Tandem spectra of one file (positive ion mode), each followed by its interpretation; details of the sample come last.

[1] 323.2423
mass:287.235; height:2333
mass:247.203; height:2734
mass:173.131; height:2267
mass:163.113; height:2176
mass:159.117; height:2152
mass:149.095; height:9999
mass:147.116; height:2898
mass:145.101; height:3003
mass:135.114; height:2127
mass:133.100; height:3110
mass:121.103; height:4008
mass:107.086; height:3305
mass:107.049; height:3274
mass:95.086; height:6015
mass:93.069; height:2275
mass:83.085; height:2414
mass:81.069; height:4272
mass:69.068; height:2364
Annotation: Tentative composition C16H35O6+. The call may need more than this one scan. Elutes at 674 s.
Annotated peaks: 173.131 C13H17+; 163.113 C11H15O+; 159.117 C12H15+; 149.095 C10H13O+; 147.116 C11H15+; 145.101 C11H13+; 107.086 C8H11+; 107.049 C7H7O+; 95.086 C7H11+; 93.069 C7H9+; 83.085 C6H11+; 81.069 C6H9+; 69.068 C5H9+

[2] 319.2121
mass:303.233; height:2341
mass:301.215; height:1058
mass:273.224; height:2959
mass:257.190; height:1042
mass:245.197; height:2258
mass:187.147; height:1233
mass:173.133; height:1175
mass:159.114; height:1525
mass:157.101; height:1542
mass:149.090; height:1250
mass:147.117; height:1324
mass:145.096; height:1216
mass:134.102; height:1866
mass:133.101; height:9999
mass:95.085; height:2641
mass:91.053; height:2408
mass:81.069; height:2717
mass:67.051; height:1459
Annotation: Tentative composition C16H31O6+. The call may need more than this one scan. Elutes at 849 s.
Annotated peaks: 187.147 C14H19+; 173.133 C13H17+; 157.101 C12H13+; 147.117 C11H15+; 95.085 C7H11+; 91.053 C7H7+; 81.069 C6H9+

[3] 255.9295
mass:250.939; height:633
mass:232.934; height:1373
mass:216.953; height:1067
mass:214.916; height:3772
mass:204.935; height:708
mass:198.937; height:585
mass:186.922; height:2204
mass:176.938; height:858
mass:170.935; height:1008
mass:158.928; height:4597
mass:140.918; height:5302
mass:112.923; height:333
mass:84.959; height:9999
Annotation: Likely inorganic or metal-containing ion. Elutes at 42 s.

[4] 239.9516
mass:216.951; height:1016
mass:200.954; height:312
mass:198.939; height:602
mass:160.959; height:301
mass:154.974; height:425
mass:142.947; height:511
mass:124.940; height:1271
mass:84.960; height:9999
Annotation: Likely inorganic or metal-containing ion. Elutes at 42 s.

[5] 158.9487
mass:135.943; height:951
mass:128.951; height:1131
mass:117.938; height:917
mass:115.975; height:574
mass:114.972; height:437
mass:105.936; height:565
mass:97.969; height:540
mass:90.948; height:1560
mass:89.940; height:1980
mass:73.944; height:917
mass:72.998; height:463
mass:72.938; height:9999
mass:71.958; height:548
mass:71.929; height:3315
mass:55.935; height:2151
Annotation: Likely inorganic or metal-containing ion. Elutes at 1667 s.

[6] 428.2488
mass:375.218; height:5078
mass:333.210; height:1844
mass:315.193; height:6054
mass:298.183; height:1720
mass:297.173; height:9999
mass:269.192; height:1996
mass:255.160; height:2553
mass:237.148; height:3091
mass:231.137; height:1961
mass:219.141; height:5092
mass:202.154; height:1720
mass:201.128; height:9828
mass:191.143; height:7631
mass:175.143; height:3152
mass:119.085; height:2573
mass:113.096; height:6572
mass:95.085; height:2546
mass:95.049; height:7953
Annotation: Tentative composition C18H38NO10+. The call may need more than this one scan. Elutes at 793 s.
Annotated peaks: 298.183 C12H28NO7+; 231.137 C15H19O2+; 201.128 C14H17O+; 191.143 C13H19O+; 119.085 C9H11+; 113.096 C7H13O+; 95.085 C7H11+; 95.049 C6H7O+

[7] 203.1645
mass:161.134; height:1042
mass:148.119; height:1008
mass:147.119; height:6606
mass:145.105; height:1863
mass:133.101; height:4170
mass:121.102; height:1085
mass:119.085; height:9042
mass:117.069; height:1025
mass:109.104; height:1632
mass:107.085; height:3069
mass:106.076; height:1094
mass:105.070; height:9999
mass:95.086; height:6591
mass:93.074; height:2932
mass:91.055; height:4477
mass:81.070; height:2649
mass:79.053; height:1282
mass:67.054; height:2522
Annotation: Composition C11H23O3+; not identified further. A better scan would help confirm this. Elutes at 596 s.
Annotated peaks: 119.085 C9H11+ (loss of C2H12O3); 107.085 C8H11+ (loss of C3H12O3); 105.070 C8H9+ (loss of C3H14O3); 95.086 C7H11+; 91.055 C7H7+; 81.070 C6H9+; 79.053 C6H7+; 67.054 C5H7+

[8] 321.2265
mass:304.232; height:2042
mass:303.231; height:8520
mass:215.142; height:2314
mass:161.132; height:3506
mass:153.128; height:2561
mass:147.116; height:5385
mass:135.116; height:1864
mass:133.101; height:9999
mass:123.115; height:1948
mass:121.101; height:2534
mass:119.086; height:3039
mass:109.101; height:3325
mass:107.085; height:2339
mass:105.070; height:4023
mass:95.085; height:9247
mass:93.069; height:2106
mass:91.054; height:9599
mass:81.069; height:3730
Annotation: Tentative composition C16H33O6+. The call may need more than this one scan. Elutes at 621 s.
Annotated peaks: 161.132 C12H17+; 153.128 C10H17O+; 147.116 C11H15+; 135.116 C10H15+; 123.115 C9H15+; 119.086 C9H11+; 109.101 C8H13+; 107.085 C8H11+; 105.070 C8H9+; 95.085 C7H11+; 93.069 C7H9+; 91.054 C7H7+; 81.069 C6H9+

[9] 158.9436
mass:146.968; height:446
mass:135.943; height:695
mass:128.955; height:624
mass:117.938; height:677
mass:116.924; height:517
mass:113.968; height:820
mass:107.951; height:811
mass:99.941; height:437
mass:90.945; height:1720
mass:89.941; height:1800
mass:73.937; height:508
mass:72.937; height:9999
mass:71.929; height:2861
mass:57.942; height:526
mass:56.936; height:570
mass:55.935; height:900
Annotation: Likely inorganic or metal-containing ion. Elutes at 1668 s.

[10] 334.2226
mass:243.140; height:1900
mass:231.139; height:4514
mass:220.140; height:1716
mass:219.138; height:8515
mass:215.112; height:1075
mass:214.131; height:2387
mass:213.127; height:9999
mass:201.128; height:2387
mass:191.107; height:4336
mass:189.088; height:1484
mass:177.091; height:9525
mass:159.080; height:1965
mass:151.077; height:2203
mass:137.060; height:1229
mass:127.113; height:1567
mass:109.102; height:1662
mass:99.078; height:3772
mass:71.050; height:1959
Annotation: Likely calcium adduct ion: CaC15H36NO4+. Elutes at 940 s.

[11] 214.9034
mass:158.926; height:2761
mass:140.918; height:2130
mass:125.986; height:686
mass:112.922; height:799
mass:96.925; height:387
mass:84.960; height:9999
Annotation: Likely inorganic or metal-containing ion. Elutes at 39 s.

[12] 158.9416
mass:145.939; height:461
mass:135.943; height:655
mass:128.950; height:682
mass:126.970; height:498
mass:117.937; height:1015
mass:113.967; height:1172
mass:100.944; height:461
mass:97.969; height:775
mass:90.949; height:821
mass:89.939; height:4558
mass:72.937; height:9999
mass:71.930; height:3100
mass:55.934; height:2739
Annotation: Likely inorganic or metal-containing ion. Elutes at 1675 s.

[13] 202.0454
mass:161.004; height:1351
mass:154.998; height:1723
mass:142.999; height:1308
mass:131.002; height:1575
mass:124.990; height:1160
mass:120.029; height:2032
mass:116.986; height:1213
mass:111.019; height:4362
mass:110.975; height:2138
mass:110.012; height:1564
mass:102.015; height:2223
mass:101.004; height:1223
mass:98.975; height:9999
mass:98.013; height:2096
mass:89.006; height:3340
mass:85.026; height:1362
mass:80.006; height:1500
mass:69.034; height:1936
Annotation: Likely calcium adduct ion: CaC6H14N2OS+. Elutes at 48 s.

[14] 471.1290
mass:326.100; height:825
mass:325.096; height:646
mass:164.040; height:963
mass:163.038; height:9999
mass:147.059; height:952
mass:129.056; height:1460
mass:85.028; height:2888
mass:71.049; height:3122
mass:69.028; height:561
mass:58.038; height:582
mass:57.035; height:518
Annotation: Likely metal adduct ion. Elutes at 358 s.

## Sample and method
Species: Eremophila rigida
MS platform: micrOTOF-Q II
Study design: Leaf extracts of 291 species and subspecies of the plant tribe Myoporeae, mainly Eremophila, were profiled by untargeted LC-MS/MS to build a molecular network of chemical diversity. Samples are grouped by phylogenetic clade, leaf traits, pollination, distribution and traditional use. Pooled QC samples are included.
Material: leaf extract
Phylogenetic clade: h11
Setting: eremean
Data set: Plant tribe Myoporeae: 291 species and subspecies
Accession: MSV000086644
